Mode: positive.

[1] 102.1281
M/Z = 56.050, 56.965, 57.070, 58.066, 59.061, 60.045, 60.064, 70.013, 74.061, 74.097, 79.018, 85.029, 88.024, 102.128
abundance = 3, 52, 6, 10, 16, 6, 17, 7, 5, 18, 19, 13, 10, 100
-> Ion formula probably C6H16N+. tR 9.0 min.

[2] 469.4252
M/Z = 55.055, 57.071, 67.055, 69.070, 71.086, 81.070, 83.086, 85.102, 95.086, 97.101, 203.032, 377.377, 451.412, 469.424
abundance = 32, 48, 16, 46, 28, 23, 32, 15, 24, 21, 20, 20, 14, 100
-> Likely the lipid MG 26:1 (C29H56O4, [M+H]+). tR 9.0 min.
Assigned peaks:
55.055 C4H7+
57.071 C4H9+
67.055 C5H7+
69.070 C5H9+
71.086 C5H11+
81.070 C6H9+
83.086 C6H11+
85.102 C6H13+
95.086 C7H11+
97.101 C7H13+
377.377 C26H49O+
469.424 C29H57O4+ precursor

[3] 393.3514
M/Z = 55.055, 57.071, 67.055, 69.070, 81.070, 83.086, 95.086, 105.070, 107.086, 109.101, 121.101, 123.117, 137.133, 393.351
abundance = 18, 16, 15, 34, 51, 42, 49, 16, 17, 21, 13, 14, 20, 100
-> Ion formula probably C29H45+. tR 9.1 min.
Assigned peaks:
55.055 C4H7+
57.071 C4H9+
67.055 C5H7+
69.070 C5H9+
81.070 C6H9+
83.086 C6H11+
95.086 C7H11+
105.070 C8H9+
107.086 C8H11+
109.101 C8H13+
121.101 C9H13+
123.117 C9H15+
137.133 C10H17+
393.351 C29H45+ precursor

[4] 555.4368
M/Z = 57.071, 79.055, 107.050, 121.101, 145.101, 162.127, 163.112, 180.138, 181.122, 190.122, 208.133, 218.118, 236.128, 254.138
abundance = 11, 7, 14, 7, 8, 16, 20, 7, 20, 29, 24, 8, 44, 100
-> Ion formula probably C31H59N2O6+. tR 9.1 min.
Assigned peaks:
57.071 C4H9+
79.055 C6H7+
107.050 C7H7O+
121.101 C9H13+
145.101 C11H13+
162.127 C11H16N+
163.112 C11H15O+
180.138 C11H18NO+
181.122 C11H17O2+
190.122 C12H16NO+
208.133 C12H18NO2+
218.118 C13H16NO2+
236.128 C13H18NO3+
254.138 C13H20NO4+

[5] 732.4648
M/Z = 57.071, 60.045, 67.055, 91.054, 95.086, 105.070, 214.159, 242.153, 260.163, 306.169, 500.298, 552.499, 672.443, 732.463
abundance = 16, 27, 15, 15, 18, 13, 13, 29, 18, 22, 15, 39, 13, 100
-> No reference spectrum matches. Formula: undetermined. Low-mass fragments fit 105.070 C8H9+, 95.086 C7H11+, 91.054 C7H7+, 67.055 C5H7+, 60.045 C2H6NO+, 57.071 C4H9+. tR 9.1 min.

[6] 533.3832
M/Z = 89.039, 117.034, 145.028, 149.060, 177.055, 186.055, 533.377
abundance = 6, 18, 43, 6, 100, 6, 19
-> [M+H]+ of C32H52O6; probably COc1cc(C=CC(=O)OCCCCCCCCCCCCCCCCCCCCCC(=O)O)ccc1O or a near isomer. Class: Cinnamic acids and derivatives. tR 9.1 min.
Assigned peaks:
89.039 C7H5+
117.034 C8H5O+
145.028 C9H5O2+
149.060 C9H9O2+
177.055 C10H9O3+
Ranked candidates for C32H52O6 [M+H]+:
COc1cc(C=CC(=O)OCCCCCCCCCCCCCCCCCCCCCC(=O)O)ccc1O, p=71%
other, p=29%

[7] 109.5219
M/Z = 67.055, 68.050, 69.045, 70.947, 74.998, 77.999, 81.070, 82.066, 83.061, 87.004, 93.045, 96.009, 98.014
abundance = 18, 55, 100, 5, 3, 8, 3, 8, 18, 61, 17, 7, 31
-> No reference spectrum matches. Formula: undetermined. tR 9.1 min.

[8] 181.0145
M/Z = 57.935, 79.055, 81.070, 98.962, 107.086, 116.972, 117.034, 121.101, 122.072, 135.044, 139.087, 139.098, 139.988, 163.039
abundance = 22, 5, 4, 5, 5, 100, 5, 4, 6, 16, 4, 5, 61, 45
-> Reads as inorganic or metal-containing ion. A better scan would help confirm this. tR 9.1 min.

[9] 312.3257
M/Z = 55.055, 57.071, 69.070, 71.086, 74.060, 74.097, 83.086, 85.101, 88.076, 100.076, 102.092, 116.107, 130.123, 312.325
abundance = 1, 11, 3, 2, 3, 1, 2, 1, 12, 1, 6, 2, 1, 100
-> [M+H]+ of C20H41NO; a weak lead is Icosanamide, CCCCCCCCCCCCCCCCCCCC(N)=O or something close to it. Class: Fatty Acyls. tR 9.1 min.
Assigned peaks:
55.055 C4H7+
57.071 C4H9+
69.070 C5H9+
71.086 C5H11+
74.060 C3H8NO+
74.097 C4H12N+
83.086 C6H11+
85.101 C6H13+
88.076 C4H10NO+
100.076 C5H10NO+
102.092 C5H12NO+
116.107 C6H14NO+
130.123 C7H16NO+
312.325 C20H42NO+ precursor
Ranked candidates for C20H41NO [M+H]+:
Icosanamide, CCCCCCCCCCCCCCCCCCCC(N)=O, p=35%
other, p=65%

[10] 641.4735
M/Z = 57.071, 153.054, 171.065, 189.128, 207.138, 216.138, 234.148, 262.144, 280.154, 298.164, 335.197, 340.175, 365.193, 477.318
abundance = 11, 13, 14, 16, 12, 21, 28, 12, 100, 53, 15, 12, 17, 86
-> Ion formula probably C35H65N2O8+. Another ion of the same compound would help confirm this. tR 9.1 min.
Assigned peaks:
57.071 C4H9+
153.054 C8H9O3+
171.065 C8H11O4+
189.128 C13H17O+
207.138 C13H19O2+
216.138 C14H18NO+
234.148 C14H20NO2+
262.144 C15H20NO3+
280.154 C15H22NO4+
335.197 C18H27N2O4+
340.175 C17H26NO6+
365.193 C15H29N2O8+
477.318 C23H45N2O8+

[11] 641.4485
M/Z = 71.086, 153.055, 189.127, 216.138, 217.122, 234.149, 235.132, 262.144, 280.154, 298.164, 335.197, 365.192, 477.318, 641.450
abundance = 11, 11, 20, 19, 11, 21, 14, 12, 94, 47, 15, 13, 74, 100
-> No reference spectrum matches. Formula: undetermined. Low-mass fragments fit 153.055 C8H9O3+, 71.086 C5H11+. tR 9.1 min.

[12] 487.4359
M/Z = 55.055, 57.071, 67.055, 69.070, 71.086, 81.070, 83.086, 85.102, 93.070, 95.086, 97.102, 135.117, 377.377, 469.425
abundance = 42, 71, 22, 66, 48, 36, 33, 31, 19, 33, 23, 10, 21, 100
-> A weak lead: MG 26:0;O, C29H58O5, [M+H]+. tR 9.1 min.
Assigned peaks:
55.055 C4H7+
57.071 C4H9+
67.055 C5H7+
69.070 C5H9+
71.086 C5H11+
81.070 C6H9+
83.086 C6H11+
85.102 C6H13+
93.070 C7H9+
95.086 C7H11+
97.102 C7H13+
135.117 C10H15+
377.377 C26H49O+
469.425 C29H57O4+

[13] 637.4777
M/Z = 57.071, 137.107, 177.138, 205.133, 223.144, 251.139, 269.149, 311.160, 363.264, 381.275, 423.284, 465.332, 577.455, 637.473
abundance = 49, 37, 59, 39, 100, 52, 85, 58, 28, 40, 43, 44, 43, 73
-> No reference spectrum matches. Formula: undetermined. Low-mass fragments fit 137.107 C8H13N2+, 57.071 C4H9+. tR 9.2 min.

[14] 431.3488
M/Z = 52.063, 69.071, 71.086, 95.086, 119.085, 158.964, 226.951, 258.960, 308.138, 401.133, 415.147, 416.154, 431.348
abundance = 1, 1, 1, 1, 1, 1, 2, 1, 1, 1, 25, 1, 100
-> Composition C26H48NaO3+; not identified further. Another ion of the same compound would help confirm this. tR 9.2 min.

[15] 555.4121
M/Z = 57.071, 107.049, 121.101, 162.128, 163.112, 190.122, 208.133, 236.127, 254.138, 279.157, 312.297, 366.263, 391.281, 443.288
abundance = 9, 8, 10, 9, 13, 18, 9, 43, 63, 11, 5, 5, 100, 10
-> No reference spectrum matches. Tentative formulas, best first: C29H55N4O6+ (89% of fragment height). Low-mass fragments fit 163.112 C11H15O+, 162.128 C11H16N+, 121.101 C9H13+, 107.049 C7H7O+, 57.071 C4H9+. tR 9.2 min.

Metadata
Instrument: Q Exactive Plus
Run details: extract: methanol/dichloromethane/ethyl acetate/acetonitrile 1:1:1:1; setting: city: Hummelstown; state: PA; material: backyard soil; method: C18 reverse phase, positive mode, Q Exactive Plus
Title: Universtiy of Oklahoma USA soils 2019
